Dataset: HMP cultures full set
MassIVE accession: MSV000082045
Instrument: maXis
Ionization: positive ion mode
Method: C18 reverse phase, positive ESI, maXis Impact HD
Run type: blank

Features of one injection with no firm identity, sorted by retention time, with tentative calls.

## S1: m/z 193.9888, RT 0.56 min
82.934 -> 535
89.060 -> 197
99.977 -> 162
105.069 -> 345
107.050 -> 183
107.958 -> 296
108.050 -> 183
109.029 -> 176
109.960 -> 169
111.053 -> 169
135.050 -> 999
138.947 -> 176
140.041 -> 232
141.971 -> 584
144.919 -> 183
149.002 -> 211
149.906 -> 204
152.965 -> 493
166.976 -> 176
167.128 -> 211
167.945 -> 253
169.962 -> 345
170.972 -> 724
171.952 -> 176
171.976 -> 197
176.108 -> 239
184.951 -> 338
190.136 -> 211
No annotation.

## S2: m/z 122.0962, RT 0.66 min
75.029 -> 46
79.054 -> 95 [C6H7+]
80.978 -> 51
84.955 -> 57
88.013 -> 41
88.024 -> 51
89.015 -> 52
98.000 -> 46
99.949 -> 17
103.035 -> 45
103.055 -> 81
105.070 -> 999 [C8H9+]
106.077 -> 131 [C8H10+•]
110.015 -> 68
110.974 -> 31
113.965 -> 23
119.015 -> 18
122.095 -> 157
The ion is C8H12N+. A better scan would help confirm this.

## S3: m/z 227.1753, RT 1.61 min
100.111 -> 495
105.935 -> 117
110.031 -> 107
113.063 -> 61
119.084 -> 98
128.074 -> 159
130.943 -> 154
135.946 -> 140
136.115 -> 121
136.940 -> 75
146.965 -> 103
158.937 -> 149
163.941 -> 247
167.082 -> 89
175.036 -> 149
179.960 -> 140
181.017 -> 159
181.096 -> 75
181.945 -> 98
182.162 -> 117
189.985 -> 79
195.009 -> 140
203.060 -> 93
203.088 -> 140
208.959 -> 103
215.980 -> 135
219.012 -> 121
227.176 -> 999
Ion formula probably C12H23N2O2+. Much of the strong signal is not assigned to this ion.

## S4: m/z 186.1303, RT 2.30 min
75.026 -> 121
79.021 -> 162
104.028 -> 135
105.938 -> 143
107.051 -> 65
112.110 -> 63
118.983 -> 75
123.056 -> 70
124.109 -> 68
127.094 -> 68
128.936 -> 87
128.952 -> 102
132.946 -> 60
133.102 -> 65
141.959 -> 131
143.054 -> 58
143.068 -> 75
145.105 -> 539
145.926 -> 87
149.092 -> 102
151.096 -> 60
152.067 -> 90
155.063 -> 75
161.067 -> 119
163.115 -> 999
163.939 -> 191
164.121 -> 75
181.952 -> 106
Fragments with one fitting formula: 133.102 C10H13+.

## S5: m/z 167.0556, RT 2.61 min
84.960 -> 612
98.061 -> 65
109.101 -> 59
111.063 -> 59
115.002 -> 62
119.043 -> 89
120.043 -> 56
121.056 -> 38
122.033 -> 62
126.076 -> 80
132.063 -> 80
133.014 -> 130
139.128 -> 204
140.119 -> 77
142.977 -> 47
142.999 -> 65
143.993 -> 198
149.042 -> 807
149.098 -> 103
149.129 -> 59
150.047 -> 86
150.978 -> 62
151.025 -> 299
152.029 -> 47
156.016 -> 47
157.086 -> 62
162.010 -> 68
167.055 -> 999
Ion formula probably C5H11O6+. The call may need more than this one scan.

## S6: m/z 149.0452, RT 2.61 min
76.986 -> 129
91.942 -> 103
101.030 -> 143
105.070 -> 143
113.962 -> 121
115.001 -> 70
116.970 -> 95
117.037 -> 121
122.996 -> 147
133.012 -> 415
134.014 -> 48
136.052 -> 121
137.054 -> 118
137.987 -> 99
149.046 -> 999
Unknown.

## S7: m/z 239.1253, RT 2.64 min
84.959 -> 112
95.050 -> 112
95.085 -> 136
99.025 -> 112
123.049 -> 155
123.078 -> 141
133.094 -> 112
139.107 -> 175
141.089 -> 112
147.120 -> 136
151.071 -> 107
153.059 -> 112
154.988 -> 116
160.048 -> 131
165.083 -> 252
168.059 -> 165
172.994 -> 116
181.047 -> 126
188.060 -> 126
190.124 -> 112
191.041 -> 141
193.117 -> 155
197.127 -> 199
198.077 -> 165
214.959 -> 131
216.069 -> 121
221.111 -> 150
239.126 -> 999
Ion formula probably C11H20NaO4+. The call may need more than this one scan. Much of the strong signal is not assigned to this ion.

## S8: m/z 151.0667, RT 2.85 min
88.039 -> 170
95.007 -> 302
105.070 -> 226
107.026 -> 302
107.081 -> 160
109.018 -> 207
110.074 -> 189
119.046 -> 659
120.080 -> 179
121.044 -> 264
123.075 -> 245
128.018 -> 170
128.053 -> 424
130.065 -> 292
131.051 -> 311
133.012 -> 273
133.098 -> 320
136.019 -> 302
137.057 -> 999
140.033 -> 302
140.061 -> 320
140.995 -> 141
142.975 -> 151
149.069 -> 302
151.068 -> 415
Neutral losses: C3H6 to 109.018.

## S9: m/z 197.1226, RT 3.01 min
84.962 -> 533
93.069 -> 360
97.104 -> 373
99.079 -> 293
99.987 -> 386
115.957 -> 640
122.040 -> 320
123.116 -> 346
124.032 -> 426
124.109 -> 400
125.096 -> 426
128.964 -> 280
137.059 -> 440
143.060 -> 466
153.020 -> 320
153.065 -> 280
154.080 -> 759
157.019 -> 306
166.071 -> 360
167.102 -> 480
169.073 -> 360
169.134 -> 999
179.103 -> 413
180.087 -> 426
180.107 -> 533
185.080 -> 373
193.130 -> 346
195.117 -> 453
Fragments with one fitting formula: 123.116 C9H15+.

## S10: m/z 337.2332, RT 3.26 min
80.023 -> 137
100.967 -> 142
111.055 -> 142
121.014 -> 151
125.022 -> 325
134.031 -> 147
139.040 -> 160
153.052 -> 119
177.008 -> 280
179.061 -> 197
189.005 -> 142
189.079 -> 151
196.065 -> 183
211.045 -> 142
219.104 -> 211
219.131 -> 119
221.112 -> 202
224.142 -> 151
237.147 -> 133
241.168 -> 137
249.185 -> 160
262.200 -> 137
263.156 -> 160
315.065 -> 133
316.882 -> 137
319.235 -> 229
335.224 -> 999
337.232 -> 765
Neutral losses: C2H5NO2 to 262.200. Fragments with one fitting formula: 111.055 C5H7N2O+, 80.023 C3H2N3+.

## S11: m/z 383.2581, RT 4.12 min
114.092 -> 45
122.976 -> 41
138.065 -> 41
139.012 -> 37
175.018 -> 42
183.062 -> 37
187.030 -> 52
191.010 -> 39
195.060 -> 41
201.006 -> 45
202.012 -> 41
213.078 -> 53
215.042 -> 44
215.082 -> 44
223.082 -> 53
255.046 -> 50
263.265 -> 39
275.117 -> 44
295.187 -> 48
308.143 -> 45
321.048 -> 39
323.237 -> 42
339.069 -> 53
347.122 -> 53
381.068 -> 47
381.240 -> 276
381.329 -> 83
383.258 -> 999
Neutral losses: C2H4O2 to 323.237. Fragments with one fitting formula: 139.012 C5H3N2O3+, 114.092 C6H12NO+.

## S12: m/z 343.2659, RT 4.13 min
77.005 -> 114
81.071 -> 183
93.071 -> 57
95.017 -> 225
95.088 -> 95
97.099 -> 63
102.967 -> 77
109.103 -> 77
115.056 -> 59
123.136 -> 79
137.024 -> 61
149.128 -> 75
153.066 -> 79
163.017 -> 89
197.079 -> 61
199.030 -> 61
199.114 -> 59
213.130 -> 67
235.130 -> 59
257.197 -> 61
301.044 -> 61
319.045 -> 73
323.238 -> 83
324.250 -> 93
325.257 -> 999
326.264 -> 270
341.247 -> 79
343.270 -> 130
Fragments with one fitting formula: 149.128 C6H17N2O2+, 93.071 C7H9+, 81.071 C6H9+. Candidate ion formulas, none certain: C20H39O2S+ 0.25.

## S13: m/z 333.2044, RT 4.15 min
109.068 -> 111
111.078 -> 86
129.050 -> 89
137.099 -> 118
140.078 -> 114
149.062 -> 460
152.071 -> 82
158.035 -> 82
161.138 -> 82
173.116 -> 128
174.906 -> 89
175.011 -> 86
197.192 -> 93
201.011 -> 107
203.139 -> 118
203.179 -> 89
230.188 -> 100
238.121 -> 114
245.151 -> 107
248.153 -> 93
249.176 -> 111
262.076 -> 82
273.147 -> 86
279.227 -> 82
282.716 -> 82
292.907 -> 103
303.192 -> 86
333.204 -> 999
Neutral losses: CH2O to 303.192. Fragments with one fitting formula: 161.138 C6H17N4O+.

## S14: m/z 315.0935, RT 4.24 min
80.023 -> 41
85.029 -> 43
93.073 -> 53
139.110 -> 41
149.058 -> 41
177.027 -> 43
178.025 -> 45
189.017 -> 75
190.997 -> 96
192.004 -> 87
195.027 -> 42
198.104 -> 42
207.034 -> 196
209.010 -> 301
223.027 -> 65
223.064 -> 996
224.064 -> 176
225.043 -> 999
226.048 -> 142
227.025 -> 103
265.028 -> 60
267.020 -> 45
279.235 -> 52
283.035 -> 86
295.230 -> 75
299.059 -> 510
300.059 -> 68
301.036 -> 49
Reads as siloxane background ion.

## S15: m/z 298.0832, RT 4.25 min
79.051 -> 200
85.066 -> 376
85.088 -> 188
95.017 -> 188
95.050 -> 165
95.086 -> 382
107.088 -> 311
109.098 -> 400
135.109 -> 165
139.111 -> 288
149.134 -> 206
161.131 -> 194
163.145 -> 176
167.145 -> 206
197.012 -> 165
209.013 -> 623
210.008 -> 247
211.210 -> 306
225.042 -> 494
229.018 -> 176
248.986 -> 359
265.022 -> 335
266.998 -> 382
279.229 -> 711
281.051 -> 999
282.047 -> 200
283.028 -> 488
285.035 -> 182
Fragments with one fitting formula: 95.086 C7H11+, 95.050 C6H7O+.

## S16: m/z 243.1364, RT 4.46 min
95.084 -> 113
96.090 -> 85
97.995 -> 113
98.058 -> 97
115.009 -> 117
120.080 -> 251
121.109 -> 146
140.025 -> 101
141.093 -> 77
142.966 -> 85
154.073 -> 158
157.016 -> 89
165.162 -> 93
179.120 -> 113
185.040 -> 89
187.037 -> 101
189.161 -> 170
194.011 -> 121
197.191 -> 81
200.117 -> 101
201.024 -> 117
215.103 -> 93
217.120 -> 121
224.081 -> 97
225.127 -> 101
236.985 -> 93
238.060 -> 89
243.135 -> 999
Neutral losses: CH2O2 + H2O to 179.120. Fragments with one fitting formula: 120.080 C8H10N+.

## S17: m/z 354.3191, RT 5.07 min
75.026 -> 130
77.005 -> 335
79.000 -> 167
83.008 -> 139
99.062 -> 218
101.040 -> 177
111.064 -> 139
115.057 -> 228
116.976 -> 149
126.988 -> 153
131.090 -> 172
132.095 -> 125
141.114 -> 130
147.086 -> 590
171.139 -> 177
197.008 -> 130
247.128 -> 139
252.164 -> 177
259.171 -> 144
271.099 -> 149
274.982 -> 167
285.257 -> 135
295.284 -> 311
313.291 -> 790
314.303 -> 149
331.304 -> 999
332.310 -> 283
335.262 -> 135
Unknown.

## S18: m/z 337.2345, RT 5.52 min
84.960 -> 36
109.023 -> 173
109.105 -> 39
121.061 -> 98
124.997 -> 39
125.020 -> 324 [C4H6NaO3+]
126.903 -> 41
139.036 -> 999 [C5H8NaO3+]
151.036 -> 39
151.065 -> 36
165.053 -> 267 [C7H10NaO3+]
166.054 -> 58
174.096 -> 36
175.980 -> 38
179.070 -> 63
180.079 -> 70
181.084 -> 38
248.193 -> 38
249.183 -> 177
263.198 -> 132 [C15H28NaO2+]
271.068 -> 70
273.139 -> 58
287.226 -> 42
304.867 -> 38
316.971 -> 49
321.351 -> 44
335.241 -> 63
337.235 -> 389 [C18H34NaO4+ precursor]
Ion formula probably C18H34NaO4+. Class: Fatty Acyls.

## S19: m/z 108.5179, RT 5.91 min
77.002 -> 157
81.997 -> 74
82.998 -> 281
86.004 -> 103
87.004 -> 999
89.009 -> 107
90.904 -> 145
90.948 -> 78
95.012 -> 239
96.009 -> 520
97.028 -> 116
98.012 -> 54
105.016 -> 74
No confident match or formula.
